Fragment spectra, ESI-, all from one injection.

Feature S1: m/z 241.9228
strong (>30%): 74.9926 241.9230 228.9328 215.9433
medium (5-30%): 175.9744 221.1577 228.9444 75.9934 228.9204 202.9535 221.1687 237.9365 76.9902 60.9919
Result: Likely inorganic or metal-containing ion. Retention time: 1131 s. CE 35.

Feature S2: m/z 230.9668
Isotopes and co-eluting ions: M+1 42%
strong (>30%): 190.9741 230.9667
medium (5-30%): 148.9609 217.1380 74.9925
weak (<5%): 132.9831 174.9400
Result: Likely inorganic or metal-containing ion. Retention time: 1132 s. CE 35.

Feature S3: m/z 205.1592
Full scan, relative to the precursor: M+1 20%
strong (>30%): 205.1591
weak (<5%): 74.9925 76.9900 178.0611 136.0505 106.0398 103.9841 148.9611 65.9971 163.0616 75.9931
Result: Tentative composition C14H21O-. A better scan would help confirm this. Retention time: 1137 s. CE 35.

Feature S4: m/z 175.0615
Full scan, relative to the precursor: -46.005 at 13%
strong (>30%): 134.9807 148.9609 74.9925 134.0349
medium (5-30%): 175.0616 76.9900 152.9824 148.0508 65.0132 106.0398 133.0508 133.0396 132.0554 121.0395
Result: Tentative composition C7H11O5-. Much of the strong signal is not assigned to this ion. Retention time: 1138 s. CE 35.

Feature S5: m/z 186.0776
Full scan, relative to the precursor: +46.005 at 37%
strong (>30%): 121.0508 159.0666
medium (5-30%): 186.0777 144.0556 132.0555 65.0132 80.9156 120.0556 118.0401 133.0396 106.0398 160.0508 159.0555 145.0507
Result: Composition C9H8N5-; not identified further. A better scan would help confirm this. Retention time: 1138 s. CE 35.

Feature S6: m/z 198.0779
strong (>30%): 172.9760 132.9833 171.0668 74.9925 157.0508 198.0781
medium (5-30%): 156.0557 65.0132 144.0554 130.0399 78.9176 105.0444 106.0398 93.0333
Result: Mass differences fit HCN to 171.0668. Small ions: 171.0668 C8H11O4-. Retention time: 1139 s. CE 35.

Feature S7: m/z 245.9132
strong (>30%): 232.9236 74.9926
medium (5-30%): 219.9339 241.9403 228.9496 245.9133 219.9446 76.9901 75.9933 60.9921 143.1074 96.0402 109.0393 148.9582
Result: Likely inorganic or metal-containing ion. Retention time: 1142 s. CE 35.

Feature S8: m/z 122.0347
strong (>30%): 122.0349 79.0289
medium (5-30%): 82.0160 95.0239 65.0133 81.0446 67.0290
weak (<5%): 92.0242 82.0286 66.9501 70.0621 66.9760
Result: Mass differences fit HCN to 95.0239, CH2O to 92.0242, HNCO to 79.0289. Retention time: 1143 s. CE 35.

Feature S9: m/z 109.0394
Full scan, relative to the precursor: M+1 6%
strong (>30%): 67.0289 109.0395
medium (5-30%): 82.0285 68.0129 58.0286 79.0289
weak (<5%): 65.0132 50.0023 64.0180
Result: Mass differences fit HCN to 82.0285, C2H2O to 67.0289. Retention time: 1147 s. CE 35.

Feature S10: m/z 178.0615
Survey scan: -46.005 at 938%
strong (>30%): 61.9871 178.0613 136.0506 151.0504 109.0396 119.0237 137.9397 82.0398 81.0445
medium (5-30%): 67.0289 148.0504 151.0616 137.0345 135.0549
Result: Mass differences fit HCN to 151.0504, CH2O to 148.0504, C2H2O to 136.0506. Retention time: 1148 s. CE 35.

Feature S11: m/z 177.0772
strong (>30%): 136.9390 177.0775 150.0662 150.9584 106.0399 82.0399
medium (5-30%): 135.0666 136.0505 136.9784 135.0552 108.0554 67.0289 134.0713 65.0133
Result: Mass differences fit HCN to 150.0662, C2H2O to 135.0666, HNCO to 134.0713. Retention time: 1151 s. CE 35.

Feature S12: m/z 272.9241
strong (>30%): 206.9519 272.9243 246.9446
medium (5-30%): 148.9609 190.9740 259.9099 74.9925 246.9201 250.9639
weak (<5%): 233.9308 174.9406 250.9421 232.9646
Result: Likely inorganic or metal-containing ion. Retention time: 1153 s. CE 35.

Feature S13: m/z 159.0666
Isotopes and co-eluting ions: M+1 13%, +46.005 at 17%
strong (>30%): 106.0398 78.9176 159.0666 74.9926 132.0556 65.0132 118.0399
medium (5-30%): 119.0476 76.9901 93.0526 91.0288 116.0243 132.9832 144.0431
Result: Tentative composition C8H7N4-. The call may need more than this one scan. Retention time: 1159 s. CE 35.

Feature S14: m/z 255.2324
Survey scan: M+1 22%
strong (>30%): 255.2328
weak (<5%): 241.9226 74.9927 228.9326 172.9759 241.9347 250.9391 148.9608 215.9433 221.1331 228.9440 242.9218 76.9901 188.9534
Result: Tentative composition C16H31O2-. Retention time: 1159 s. CE 35.

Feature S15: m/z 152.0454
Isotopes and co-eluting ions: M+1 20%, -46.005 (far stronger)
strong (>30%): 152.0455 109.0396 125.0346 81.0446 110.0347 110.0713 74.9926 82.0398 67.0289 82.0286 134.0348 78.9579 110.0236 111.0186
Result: Mass differences fit H2O to 134.0348, HCN to 125.0346, C2H2O to 110.0347, HNCO to 109.0396. Retention time: 1159 s. CE 35.

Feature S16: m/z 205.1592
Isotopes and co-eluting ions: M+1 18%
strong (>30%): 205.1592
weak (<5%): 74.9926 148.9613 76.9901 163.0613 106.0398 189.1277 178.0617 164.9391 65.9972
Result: Tentative composition C14H21O-. A better scan would help confirm this. Retention time: 1160 s. CE 35.

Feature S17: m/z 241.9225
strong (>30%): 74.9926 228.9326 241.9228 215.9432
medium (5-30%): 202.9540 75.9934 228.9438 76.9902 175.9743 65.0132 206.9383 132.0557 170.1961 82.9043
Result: Likely inorganic or metal-containing ion. Retention time: 1162 s. CE 35.

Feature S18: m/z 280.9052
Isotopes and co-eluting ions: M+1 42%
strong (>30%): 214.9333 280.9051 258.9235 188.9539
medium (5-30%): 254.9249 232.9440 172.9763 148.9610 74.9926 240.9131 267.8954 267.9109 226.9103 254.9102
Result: Likely inorganic or metal-containing ion. Retention time: 1163 s. CE 35.

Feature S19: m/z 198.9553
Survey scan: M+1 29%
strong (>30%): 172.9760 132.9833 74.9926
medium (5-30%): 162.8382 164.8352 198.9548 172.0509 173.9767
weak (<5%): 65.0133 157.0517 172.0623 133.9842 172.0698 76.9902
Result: Likely inorganic or metal-containing ion. Retention time: 1164 s. CE 35.

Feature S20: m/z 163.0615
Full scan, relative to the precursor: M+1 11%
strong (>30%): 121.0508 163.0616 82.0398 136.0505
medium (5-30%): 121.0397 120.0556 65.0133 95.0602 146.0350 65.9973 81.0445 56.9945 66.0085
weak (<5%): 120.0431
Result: Mass differences fit HCN to 136.0505, C2H2O to 121.0508, HNCO to 120.0556. Retention time: 1165 s. CE 35.

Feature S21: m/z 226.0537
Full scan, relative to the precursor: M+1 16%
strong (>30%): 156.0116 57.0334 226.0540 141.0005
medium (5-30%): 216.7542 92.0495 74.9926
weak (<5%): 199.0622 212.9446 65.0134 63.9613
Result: Tentative composition C10H12NO3S-. The call may need more than this one scan. Retention time: 1165 s. CE 35.

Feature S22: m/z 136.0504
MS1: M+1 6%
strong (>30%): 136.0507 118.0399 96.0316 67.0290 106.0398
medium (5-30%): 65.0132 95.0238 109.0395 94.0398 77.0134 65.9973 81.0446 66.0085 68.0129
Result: Mass differences fit H2O to 118.0399, HCN to 109.0395, CH2O to 106.0398, C2H2O to 94.0398. Retention time: 1166 s. CE 35.

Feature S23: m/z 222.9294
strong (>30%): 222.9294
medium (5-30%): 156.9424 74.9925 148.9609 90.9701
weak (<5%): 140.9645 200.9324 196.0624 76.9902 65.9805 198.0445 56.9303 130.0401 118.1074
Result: Likely inorganic or metal-containing ion. Retention time: 1166 s. CE 35.

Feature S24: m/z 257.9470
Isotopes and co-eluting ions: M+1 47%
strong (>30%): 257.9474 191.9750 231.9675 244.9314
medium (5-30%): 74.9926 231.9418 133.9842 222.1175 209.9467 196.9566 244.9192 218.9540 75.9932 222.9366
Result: Likely inorganic or metal-containing ion. Retention time: 1167 s. CE 35.

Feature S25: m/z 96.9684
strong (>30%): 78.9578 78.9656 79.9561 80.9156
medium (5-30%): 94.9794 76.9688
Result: Likely inorganic or metal-containing ion. The spectrum may be mixed. Retention time: 1168 s. CE 35.

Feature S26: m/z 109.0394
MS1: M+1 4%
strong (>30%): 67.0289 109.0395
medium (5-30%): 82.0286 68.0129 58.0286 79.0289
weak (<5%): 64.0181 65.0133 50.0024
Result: Mass differences fit HCN to 82.0286, C2H2O to 67.0289. Retention time: 1169 s. CE 35.

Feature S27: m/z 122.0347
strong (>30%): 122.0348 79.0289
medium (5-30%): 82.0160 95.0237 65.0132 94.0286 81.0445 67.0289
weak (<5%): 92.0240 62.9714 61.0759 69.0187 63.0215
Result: Mass differences fit HCN to 95.0237, HNCO to 79.0289. Retention time: 1169 s. CE 35.

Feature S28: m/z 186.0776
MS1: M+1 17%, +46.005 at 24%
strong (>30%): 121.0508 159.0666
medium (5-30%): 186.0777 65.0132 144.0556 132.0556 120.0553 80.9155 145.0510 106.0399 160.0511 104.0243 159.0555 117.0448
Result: Composition C9H8N5-; not identified further. A better scan would help confirm this. Retention time: 1173 s. CE 35.

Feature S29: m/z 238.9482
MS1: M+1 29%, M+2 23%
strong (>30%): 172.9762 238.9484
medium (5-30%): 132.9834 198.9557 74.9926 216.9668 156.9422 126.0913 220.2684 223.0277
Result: Likely inorganic or metal-containing ion. Retention time: 1175 s. CE 35.

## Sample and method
Instrument: Q Exactive
Study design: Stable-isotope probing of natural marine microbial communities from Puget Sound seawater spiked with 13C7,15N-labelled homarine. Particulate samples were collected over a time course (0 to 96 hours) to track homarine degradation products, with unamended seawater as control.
Sample: time: 0 hours; material: marine particulate matter on filter; method: HILIC negative mode DDA; latitude and longitude as deposited: 48.15 N, 123.01 W; treatment: unamended control (no labelled homarine); setting: Puget Sound seawater, 8 m depth, summer
Dataset: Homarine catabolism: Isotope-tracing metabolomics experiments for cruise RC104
